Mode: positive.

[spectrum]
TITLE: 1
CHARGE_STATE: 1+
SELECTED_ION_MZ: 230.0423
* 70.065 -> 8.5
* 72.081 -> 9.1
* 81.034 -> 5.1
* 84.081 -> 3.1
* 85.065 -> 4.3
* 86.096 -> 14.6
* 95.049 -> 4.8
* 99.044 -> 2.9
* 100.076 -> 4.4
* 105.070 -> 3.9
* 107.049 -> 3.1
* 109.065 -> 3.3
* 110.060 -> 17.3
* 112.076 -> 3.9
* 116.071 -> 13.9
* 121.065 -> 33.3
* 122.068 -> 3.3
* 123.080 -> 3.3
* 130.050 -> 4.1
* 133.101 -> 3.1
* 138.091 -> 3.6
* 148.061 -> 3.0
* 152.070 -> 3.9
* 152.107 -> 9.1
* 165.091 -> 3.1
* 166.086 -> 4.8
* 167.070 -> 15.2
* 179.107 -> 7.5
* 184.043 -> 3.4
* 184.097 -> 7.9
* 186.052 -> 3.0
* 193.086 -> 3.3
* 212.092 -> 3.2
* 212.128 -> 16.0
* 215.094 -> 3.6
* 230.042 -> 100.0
Ion formula C10H9NNaO4+; adduct and structure open. Another ion of the same compound would help confirm this. RT = 1.8 min

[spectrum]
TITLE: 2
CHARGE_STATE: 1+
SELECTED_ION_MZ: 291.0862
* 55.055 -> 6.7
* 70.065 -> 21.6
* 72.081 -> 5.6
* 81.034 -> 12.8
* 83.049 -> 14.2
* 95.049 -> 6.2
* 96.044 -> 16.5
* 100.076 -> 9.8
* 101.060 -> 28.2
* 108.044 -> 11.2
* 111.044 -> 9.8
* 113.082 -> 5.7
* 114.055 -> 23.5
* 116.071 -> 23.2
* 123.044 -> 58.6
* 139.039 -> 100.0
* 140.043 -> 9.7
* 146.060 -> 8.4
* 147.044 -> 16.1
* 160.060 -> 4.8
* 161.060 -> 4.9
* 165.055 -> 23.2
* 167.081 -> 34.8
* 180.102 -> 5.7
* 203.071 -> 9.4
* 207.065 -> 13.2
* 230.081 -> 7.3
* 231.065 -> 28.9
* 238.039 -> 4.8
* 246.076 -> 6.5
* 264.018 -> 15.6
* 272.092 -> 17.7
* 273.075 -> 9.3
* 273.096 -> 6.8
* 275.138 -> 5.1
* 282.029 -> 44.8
Mass differences fit C2H4O2 to 231.065. Small ions: 167.081 C8H11N2O2+, 139.039 C7H7O3+, 123.044 C7H7O2+, 116.071 C5H10NO2+, 114.055 C5H8NO2+, 113.082 C4H9N4+, 111.044 C6H7O2+, 108.044 C6H6NO+, 101.060 C5H9O2+, 100.076 C5H10NO+, 96.044 C5H6NO+, 95.049 C6H7O+, 83.049 C5H7O+, 81.034 C5H5O+, 72.081 C4H10N+, 70.065 C4H8N+, 55.055 C4H7+. Often a marker: 70.065 (proline immonium); isomers are possible. RT = 1.8 min

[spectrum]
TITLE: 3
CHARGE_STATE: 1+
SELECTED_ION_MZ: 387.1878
* 53.961 -> 1.4
* 70.065 -> 4.4 (C4H8N+)
* 72.081 -> 5.4 (C4H10N+)
* 81.034 -> 1.9 (C5H5O+)
* 84.081 -> 2.6 (C5H10N+)
* 86.096 -> 6.0 (C5H12N+)
* 110.071 -> 3.7 (C5H8N3+)
* 111.044 -> 2.2 (C6H7O2+)
* 178.932 -> 2.1
* 214.048 -> 1.8 (C9H10O6+•)
* 223.068 -> 1.9 (C5H11N4O6+)
* 252.024 -> 2.2
* 259.129 -> 2.5 (C11H19N2O5+)
* 277.935 -> 1.9
* 279.145 -> 2.3
* 297.156 -> 17.5 (C13H21N4O4+ loss of C3H6O3)
* 298.158 -> 3.0
* 387.187 -> 100.0 (C16H27N4O7+ precursor)
Tentative composition C16H27N4O7+. A better scan would help confirm this. RT = 1.9 min

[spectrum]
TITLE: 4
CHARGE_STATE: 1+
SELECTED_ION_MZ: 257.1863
* 69.034 -> 2.2
* 70.065 -> 3.5
* 84.081 -> 4.5 (C5H10N+)
* 86.096 -> 4.9 (C5H12N+)
* 95.049 -> 4.2 (C6H7O+)
* 98.096 -> 100.0 (C6H12N+)
* 99.044 -> 2.3
* 99.100 -> 7.6
* 100.076 -> 6.3 (C5H10NO+)
* 100.112 -> 4.1 (C6H14N+)
* 101.060 -> 2.4
* 107.086 -> 2.2
* 111.044 -> 2.7
* 114.128 -> 2.1
* 115.087 -> 2.7
* 122.060 -> 5.5 (C7H8NO+)
* 126.091 -> 4.9 (C7H12NO+)
* 128.071 -> 2.9
* 133.032 -> 3.6
* 140.071 -> 3.2
* 140.144 -> 4.9 (C9H18N+)
* 151.075 -> 2.3
* 166.086 -> 3.2
* 168.102 -> 2.1
* 169.086 -> 2.2
* 194.081 -> 2.9
* 196.097 -> 3.2
* 199.765 -> 2.1
* 212.092 -> 4.0
* 221.081 -> 3.4
* 221.117 -> 2.5
* 240.086 -> 8.1
* 240.122 -> 3.5
* 241.071 -> 2.9
* 241.107 -> 2.7
* 257.186 -> 67.2 (C13H25N2O3+ precursor)
C13H25N2O3+; most likely C13H24N2O3 as [M+H]+. No structure assigned. A better scan would help confirm this. RT = 1.9 min

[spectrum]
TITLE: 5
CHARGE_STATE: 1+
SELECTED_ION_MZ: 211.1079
* 55.055 -> 15.8 (C4H7+)
* 87.044 -> 11.2 (C4H7O2+)
* 88.076 -> 11.2 (C4H10NO+)
* 93.070 -> 12.5 (C7H9+)
* 95.049 -> 17.2 (C6H7O+)
* 95.086 -> 9.6 (C7H11+)
* 100.076 -> 10.7 (C5H10NO+)
* 101.060 -> 16.3 (C5H9O2+)
* 105.034 -> 31.3 (C7H5O+)
* 109.065 -> 11.7 (C7H9O+)
* 111.055 -> 33.3 (C5H7N2O+)
* 112.076 -> 23.8 (C6H10NO+ loss of C4H5NO2)
* 123.044 -> 10.5 (C7H7O2+ loss of C3H8N2O)
* 124.040 -> 11.4 (C6H6NO2+ loss of C4H9NO)
* 125.071 -> 39.3 (C6H9N2O+ loss of C4H6O2)
* 126.055 -> 9.5 (C6H8NO2+ loss of C4H7NO)
* 149.060 -> 55.4 (C9H9O2+ loss of CH6N2O)
* 151.075 -> 11.8 (C9H11O2+ loss of CH4N2O)
* 152.071 -> 14.6 (C8H10NO2+ loss of C2H5NO)
* 153.091 -> 14.7 (C9H13O2+ loss of CH2N2O)
* 162.055 -> 66.5 (C9H8NO2+ loss of CH7NO)
* 163.058 -> 53.5
* 164.061 -> 73.4
* 164.107 -> 36.5
* 165.055 -> 22.7 (C9H9O3+ loss of CH6N2)
* 165.063 -> 18.8
* 165.091 -> 13.7
* 165.102 -> 49.6 (C9H13N2O+ loss of CH2O2)
* 166.086 -> 9.6 (C9H12NO2+ loss of CH3NO)
* 167.106 -> 9.5
* 192.102 -> 20.4
* 193.098 -> 100.0 (C10H13N2O2+ loss of H2O)
* 193.930 -> 18.8
* 194.082 -> 21.3 (C10H12NO3+ loss of NH3)
* 194.118 -> 10.6
* 211.108 -> 74.9 (C10H15N2O3+ precursor)
Tentative composition C10H15N2O3+. RT = 1.9 min

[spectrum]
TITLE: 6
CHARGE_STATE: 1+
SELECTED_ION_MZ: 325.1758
* 55.055 -> 8.5 (C4H7+)
* 59.050 -> 1.4
* 70.065 -> 2.1 (C4H8N+)
* 72.081 -> 1.0
* 81.034 -> 1.6
* 82.065 -> 2.1 (C5H8N+)
* 83.049 -> 3.1 (C5H7O+)
* 84.081 -> 1.9 (C5H10N+)
* 96.044 -> 1.1
* 98.096 -> 1.2
* 101.060 -> 10.7 (C5H9O2+)
* 107.049 -> 2.1 (C7H7O+)
* 107.060 -> 3.5 (C6H7N2+)
* 111.044 -> 1.2
* 113.082 -> 1.1
* 125.071 -> 0.8
* 127.039 -> 2.6 (C6H7O3+)
* 130.109 -> 1.0
* 146.096 -> 1.0
* 162.012 -> 1.9
* 163.087 -> 1.6
* 189.103 -> 6.0 (C11H13N2O+)
* 190.007 -> 1.6
* 207.113 -> 44.8 (C11H15N2O2+)
* 208.117 -> 5.7
* 220.119 -> 15.9
* 221.122 -> 0.8
* 225.123 -> 12.6 (C11H17N2O3+)
* 226.127 -> 2.0
* 233.013 -> 14.8
* 261.008 -> 18.6
* 268.120 -> 1.8
* 280.166 -> 2.5
* 307.165 -> 1.7
* 309.011 -> 10.3
* 325.176 -> 100.0 (C16H25N2O5+ precursor)
Tentative composition C16H25N2O5+. Another ion of the same compound would help confirm this. RT = 2.0 min

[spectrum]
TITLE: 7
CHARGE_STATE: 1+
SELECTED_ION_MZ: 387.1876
* 55.055 -> 1.3 (C4H7+)
* 70.065 -> 2.5 (C4H8N+)
* 72.081 -> 1.2
* 81.034 -> 1.5 (C5H5O+)
* 84.044 -> 1.9 (C4H6NO+)
* 84.081 -> 2.4 (C5H10N+)
* 86.097 -> 4.2 (C5H12N+)
* 91.888 -> 1.0
* 93.015 -> 0.9
* 96.967 -> 0.9
* 97.028 -> 1.2
* 98.096 -> 2.4 (C6H12N+)
* 100.076 -> 3.9 (C5H10NO+)
* 101.060 -> 6.3 (C5H9O2+)
* 111.044 -> 3.3 (C6H7O2+)
* 116.071 -> 1.4 (C5H10NO2+)
* 118.086 -> 2.3 (C5H12NO2+)
* 126.091 -> 4.1 (C7H12NO+)
* 130.087 -> 1.4 (C6H12NO2+)
* 130.109 -> 1.0
* 132.066 -> 3.8 (C5H10NO3+)
* 132.102 -> 1.0
* 133.965 -> 0.9
* 140.070 -> 0.8
* 144.102 -> 32.1 (C7H14NO2+)
* 145.105 -> 1.1
* 157.133 -> 1.0
* 176.107 -> 1.0
* 245.150 -> 18.4 (C11H21N2O4+)
* 246.152 -> 1.1
* 259.129 -> 2.8 (C11H19N2O5+)
* 297.156 -> 19.8 (C13H21N4O4+ loss of C3H6O3)
* 298.158 -> 2.7
* 324.868 -> 0.9
* 369.177 -> 2.9 (C16H25N4O6+ loss of H2O)
* 387.187 -> 100.0 (C16H27N4O7+ precursor)
Tentative composition C16H27N4O7+. RT = 2.0 min

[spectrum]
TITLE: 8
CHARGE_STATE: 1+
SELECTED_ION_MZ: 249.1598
* 55.055 -> 6.0 (C4H7+)
* 70.065 -> 2.6 (C4H8N+)
* 81.034 -> 1.8 (C5H5O+)
* 83.049 -> 2.7 (C5H7O+)
* 84.081 -> 1.5 (C5H10N+)
* 86.096 -> 1.8 (C5H12N+)
* 87.044 -> 2.0 (C4H7O2+)
* 91.889 -> 1.6
* 95.049 -> 1.6 (C6H7O+)
* 101.060 -> 8.9 (C5H9O2+)
* 107.086 -> 2.3 (C8H11+)
* 120.081 -> 1.5 (C8H10N+)
* 148.076 -> 1.6 (C9H10NO+)
* 149.071 -> 13.4 (C8H9N2O+)
* 149.108 -> 6.0 (C9H13N2+)
* 150.055 -> 17.0 (C8H8NO2+ loss of C6H13N)
* 150.110 -> 1.4
* 151.076 -> 2.3 (C9H11O2+ loss of C5H10N2)
* 151.123 -> 8.1 (C9H15N2+ loss of C5H6O2)
* 173.059 -> 1.6
* 189.055 -> 1.6
* 191.035 -> 1.9
* 203.082 -> 5.6
* 203.119 -> 2.3 (C12H15N2O+ loss of C2H6O)
* 204.102 -> 3.0 (C12H14NO2+ loss of C2H7N)
* 204.114 -> 2.1 (C13H16O2+•)
* 205.086 -> 1.7
* 205.097 -> 2.2 (C11H13N2O2+ loss of C3H8)
* 231.113 -> 4.3
* 232.061 -> 1.4
* 232.097 -> 1.9
* 232.107 -> 2.8
* 233.044 -> 1.6
* 233.081 -> 1.6
* 233.092 -> 2.3
* 249.160 -> 100.0 (C14H21N2O2+ precursor)
Tentative composition C14H21N2O2+. RT = 2.1 min

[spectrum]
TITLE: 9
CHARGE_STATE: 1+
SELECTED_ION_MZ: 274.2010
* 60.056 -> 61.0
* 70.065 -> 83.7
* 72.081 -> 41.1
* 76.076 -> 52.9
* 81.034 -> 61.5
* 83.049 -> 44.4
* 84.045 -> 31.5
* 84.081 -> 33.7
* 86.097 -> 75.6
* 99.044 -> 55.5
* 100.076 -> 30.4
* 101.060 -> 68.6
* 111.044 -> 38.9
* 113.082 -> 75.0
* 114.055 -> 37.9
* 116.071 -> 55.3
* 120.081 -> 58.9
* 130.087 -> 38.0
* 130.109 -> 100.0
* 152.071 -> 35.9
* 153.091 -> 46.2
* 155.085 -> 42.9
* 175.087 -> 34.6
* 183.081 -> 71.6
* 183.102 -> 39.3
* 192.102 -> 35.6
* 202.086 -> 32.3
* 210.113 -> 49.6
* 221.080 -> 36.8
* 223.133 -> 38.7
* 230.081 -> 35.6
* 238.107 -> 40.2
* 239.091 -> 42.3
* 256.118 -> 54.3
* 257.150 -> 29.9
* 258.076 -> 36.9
Tentative composition C14H28NO4+. RT = 2.1 min

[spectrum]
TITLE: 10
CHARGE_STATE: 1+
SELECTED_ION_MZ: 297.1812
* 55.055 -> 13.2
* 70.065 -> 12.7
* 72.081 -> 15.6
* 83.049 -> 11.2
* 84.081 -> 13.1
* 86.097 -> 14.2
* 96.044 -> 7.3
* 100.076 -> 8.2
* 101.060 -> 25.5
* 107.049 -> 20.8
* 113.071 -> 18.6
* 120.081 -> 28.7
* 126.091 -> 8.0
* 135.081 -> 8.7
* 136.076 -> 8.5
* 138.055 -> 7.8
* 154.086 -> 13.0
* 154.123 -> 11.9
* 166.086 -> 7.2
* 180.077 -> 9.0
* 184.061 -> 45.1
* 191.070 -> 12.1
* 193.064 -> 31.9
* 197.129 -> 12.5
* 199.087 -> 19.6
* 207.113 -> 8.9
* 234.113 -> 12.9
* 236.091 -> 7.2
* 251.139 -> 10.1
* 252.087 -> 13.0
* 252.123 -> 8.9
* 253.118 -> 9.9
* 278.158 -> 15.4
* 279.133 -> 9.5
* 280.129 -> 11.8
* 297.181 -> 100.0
Mass differences fit C2H7N to 252.123, C2H6O to 251.139. Small ions: 154.123 C9H16NO+, 154.086 C8H12NO2+, 138.055 C7H8NO2+, 136.076 C8H10NO+, 135.081 C9H11O+, 126.091 C7H12NO+, 120.081 C8H10N+, 113.071 C5H9N2O+, 107.049 C7H7O+, 101.060 C5H9O2+, 100.076 C5H10NO+, 86.097 C5H12N+, 84.081 C5H10N+, 83.049 C5H7O+, 72.081 C4H10N+, 70.065 C4H8N+, 55.055 C4H7+. Often a marker: 136.076 (tyrosine immonium), 120.081 (phenylalanine immonium), 86.097 (leucine or isoleucine immonium); isomers are possible. RT = 2.2 min

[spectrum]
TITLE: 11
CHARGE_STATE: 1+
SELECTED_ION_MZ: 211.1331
* 55.055 -> 6.0 (C4H7+)
* 59.050 -> 6.6 (C3H7O+)
* 71.049 -> 19.1 (C4H7O+)
* 81.034 -> 8.0 (C5H5O+)
* 83.049 -> 6.1 (C5H7O+)
* 88.076 -> 6.2
* 93.070 -> 14.0 (C7H9+)
* 95.049 -> 25.6 (C6H7O+)
* 95.086 -> 8.5 (C7H11+)
* 99.044 -> 100.0 (C5H7O2+)
* 100.047 -> 6.6
* 101.060 -> 6.9 (C5H9O2+)
* 105.034 -> 8.5 (C7H5O+)
* 105.070 -> 7.1 (C8H9+)
* 107.086 -> 10.0 (C8H11+)
* 109.065 -> 32.4 (C7H9O+)
* 111.080 -> 6.2 (C7H11O+)
* 112.039 -> 9.8
* 123.081 -> 10.1 (C8H11O+ loss of C4H8O2)
* 133.101 -> 18.4 (C10H13+ loss of C2H6O3)
* 135.081 -> 52.4 (C9H11O+ loss of C3H8O2)
* 147.081 -> 7.5 (C10H11O+ loss of C2H8O2)
* 147.117 -> 7.6 (C11H15+ loss of CH2O2 + H2O)
* 149.060 -> 14.1 (C9H9O2+ loss of C3H10O)
* 151.112 -> 16.3 (C10H15O+ loss of C2H4O2)
* 153.091 -> 14.0 (C9H13O2+ loss of C3H6O)
* 165.091 -> 6.4 (C10H13O2+ loss of C2H6O)
* 165.127 -> 6.2 (C11H17O+ loss of CH2O2)
* 166.086 -> 29.5
* 167.070 -> 7.7 (C9H11O3+ loss of C3H8)
* 169.122 -> 27.7 (C10H17O2+ loss of C2H2O)
* 175.112 -> 10.5 (C12H15O+ loss of 2 H2O)
* 193.086 -> 7.1
* 193.123 -> 8.2 (C12H17O2+ loss of H2O)
* 194.081 -> 51.8
* 195.102 -> 7.1 (C11H15O3+ loss of CH4)
C12H19O3+; most likely C12H18O3 as [M+H]+. No structure assigned. RT = 2.2 min

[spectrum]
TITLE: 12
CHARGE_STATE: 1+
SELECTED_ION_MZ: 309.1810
* 55.055 -> 6.5 (C4H7+)
* 59.050 -> 0.8
* 70.065 -> 1.2 (C4H8N+)
* 72.081 -> 0.6
* 81.034 -> 1.4 (C5H5O+)
* 83.049 -> 2.9 (C5H7O+)
* 84.045 -> 0.6
* 84.081 -> 1.0
* 86.096 -> 1.5 (C5H12N+)
* 96.044 -> 1.0
* 101.060 -> 10.3 (C5H9O2+)
* 109.076 -> 3.0 (C6H9N2+)
* 114.055 -> 0.9
* 116.071 -> 0.9
* 135.092 -> 0.6
* 136.040 -> 1.3 (C7H6NO2+)
* 142.050 -> 1.2 (C6H8NO3+)
* 147.092 -> 2.9 (C9H11N2+)
* 153.066 -> 0.6
* 191.118 -> 1.9 (C11H15N2O+)
* 193.098 -> 3.5 (C10H13N2O2+)
* 194.118 -> 1.4 (C11H16NO2+)
* 209.129 -> 29.2 (C11H17N2O2+)
* 210.132 -> 4.1
* 211.108 -> 1.4 (C10H15N2O3+ loss of C6H10O)
* 251.091 -> 0.7
* 292.118 -> 0.6
* 293.149 -> 4.2 (C15H21N2O4+ loss of CH4)
* 294.145 -> 1.1
* 309.181 -> 100.0 (C16H25N2O4+ precursor)
Tentative composition C16H25N2O4+. RT = 2.3 min

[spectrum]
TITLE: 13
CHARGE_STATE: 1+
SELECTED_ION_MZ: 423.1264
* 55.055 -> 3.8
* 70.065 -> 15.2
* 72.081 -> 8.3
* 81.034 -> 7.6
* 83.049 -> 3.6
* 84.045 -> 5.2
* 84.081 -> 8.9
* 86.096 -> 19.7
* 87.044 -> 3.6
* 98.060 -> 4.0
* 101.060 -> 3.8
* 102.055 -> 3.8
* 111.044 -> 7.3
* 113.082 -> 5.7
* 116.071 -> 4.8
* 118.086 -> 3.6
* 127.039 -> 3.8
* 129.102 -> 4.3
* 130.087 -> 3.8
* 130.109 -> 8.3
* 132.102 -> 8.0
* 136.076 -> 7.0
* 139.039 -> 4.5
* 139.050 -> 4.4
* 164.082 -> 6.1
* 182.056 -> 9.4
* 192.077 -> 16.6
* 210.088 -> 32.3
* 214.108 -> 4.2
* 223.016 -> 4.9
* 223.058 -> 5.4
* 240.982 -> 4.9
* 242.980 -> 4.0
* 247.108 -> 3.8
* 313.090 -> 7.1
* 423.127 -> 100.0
Small ions: 139.050 C6H7N2O2+, 139.039 C7H7O3+, 136.076 C8H10NO+, 132.102 C6H14NO2+, 130.087 C6H12NO2+, 129.102 C6H13N2O+, 127.039 C6H7O3+, 118.086 C5H12NO2+, 116.071 C5H10NO2+, 113.082 C4H9N4+, 111.044 C6H7O2+, 102.055 C4H8NO2+, 101.060 C5H9O2+, 98.060 C5H8NO+, 87.044 C4H7O2+, 86.096 C5H12N+, 84.081 C5H10N+, 84.045 C4H6NO+, 83.049 C5H7O+, 81.034 C5H5O+, 72.081 C4H10N+, 70.065 C4H8N+, 55.055 C4H7+. Often a marker: 136.076 (tyrosine immonium), 86.096 (leucine or isoleucine immonium), 84.081 (lysine or pipecolate immonium); isomers are possible. Tentative formulas, best first: C16H19N6O8+ (93% of fragment height). RT = 2.4 min

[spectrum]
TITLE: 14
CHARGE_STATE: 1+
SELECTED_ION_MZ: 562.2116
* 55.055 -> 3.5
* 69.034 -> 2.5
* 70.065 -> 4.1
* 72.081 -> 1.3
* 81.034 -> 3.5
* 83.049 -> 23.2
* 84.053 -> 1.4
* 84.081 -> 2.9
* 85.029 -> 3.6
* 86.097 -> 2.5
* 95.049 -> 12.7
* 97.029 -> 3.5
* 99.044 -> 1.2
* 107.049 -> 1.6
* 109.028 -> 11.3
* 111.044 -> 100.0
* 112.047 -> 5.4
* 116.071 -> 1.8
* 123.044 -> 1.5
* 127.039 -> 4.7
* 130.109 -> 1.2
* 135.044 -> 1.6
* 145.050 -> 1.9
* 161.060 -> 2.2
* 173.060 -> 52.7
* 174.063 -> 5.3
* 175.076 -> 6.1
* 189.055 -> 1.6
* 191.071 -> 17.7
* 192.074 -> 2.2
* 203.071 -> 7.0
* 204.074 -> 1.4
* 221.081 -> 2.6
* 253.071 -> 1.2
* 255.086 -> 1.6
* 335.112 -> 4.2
Tentative formulas, best first: C24H36NO14+ (92% of fragment height); C28H36NO9S+ (92% of fragment height). Top candidate: [M+NH4]+ of C24H32O14. Under C24H36NO14+: fragments: 335.112 C17H19O7+, 203.071 C12H11O3+, 191.071 C11H11O3+, 175.076 C11H11O2+, 173.060 C11H9O2+, 127.039 C6H7O3+, 111.044 C6H7O2+, 109.028 C6H5O2+, 95.049 C6H7O+, 83.049 C5H7O+. RT = 2.4 min

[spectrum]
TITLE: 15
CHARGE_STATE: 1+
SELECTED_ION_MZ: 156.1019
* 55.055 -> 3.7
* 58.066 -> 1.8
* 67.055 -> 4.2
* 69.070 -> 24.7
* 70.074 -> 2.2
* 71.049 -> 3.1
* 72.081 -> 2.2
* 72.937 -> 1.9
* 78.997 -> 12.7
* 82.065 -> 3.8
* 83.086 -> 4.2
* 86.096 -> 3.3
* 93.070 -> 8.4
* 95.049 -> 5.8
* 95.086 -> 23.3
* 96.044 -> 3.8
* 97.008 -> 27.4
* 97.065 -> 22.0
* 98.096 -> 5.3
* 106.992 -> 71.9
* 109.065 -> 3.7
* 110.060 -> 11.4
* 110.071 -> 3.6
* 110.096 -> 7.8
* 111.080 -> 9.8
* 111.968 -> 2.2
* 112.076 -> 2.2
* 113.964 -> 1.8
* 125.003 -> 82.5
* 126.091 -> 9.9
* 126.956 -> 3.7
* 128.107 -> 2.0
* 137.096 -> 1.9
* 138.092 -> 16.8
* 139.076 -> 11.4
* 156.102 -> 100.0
C8H14NO2+; most likely C8H13NO2 as [M+H]+. No structure assigned. RT = 2.5 min

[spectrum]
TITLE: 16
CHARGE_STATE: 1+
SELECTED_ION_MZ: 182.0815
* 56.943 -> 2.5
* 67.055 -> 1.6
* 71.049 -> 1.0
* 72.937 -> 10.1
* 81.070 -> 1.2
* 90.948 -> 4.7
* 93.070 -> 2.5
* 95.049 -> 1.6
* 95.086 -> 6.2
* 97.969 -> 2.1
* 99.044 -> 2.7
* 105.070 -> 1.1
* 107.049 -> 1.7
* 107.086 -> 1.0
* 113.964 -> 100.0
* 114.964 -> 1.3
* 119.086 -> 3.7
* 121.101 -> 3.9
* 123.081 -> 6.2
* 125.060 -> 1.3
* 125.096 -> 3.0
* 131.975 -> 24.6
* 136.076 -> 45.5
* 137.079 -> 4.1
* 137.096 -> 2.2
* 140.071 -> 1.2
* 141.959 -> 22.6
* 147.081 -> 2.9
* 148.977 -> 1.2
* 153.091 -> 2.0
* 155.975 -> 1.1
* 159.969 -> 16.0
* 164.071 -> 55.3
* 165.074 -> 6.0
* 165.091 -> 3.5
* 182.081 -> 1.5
Tentative composition C9H12NO3+. Much of the strong signal is not assigned to this ion. RT = 2.6 min

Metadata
Organism: Homo sapiens
Mass spectrometer: Q Exactive
This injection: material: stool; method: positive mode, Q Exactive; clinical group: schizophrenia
Dataset: Schizophrenia and aging study
MassIVE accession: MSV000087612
